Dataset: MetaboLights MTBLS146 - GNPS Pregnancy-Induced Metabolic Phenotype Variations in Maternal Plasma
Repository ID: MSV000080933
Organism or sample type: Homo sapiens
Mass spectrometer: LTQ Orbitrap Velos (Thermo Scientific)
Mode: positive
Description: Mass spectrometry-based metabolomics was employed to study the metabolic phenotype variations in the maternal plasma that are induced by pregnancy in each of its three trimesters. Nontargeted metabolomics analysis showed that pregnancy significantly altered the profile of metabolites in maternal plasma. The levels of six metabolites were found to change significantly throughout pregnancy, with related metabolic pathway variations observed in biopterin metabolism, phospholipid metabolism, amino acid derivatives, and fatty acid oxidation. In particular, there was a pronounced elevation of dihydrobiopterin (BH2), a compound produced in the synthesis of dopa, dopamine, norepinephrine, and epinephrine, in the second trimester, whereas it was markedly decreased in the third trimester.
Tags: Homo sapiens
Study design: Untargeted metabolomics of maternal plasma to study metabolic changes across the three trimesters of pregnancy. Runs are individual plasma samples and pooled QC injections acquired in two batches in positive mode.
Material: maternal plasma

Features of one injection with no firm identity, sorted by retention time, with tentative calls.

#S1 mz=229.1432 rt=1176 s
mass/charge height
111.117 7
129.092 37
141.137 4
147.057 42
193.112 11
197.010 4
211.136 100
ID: Best ion formula, uncertain: C12H21O4+. This scan alone may not settle the call.

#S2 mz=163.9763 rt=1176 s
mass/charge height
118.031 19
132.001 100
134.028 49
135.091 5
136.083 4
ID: Reads as inorganic or metal-containing ion. This scan alone may not settle the call.

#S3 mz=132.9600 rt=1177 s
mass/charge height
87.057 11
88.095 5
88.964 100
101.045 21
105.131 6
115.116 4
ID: Reads as inorganic or metal-containing ion. This scan alone may not settle the call.

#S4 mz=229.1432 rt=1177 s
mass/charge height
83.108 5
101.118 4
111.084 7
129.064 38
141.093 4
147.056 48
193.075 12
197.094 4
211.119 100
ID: Ion formula C12H21O4+; adduct and structure open. This scan alone may not settle the call. Much of the strong signal is not assigned to this ion.

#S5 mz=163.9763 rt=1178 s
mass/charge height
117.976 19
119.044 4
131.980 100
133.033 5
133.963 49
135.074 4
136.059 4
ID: Reads as inorganic or metal-containing ion. This scan alone may not settle the call.

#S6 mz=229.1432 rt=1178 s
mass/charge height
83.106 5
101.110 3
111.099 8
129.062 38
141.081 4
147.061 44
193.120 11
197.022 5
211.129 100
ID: Ion formula C12H21O4+; adduct and structure open. This scan alone may not settle the call.

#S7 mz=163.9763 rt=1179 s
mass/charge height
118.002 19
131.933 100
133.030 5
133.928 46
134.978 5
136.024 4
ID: Reads as inorganic or metal-containing ion. This scan alone may not settle the call.

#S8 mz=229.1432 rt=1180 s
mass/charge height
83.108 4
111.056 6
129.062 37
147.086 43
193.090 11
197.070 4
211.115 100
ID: Best ion formula, uncertain: C12H21O4+. This scan alone may not settle the call. Much of the strong signal is not assigned to this ion.
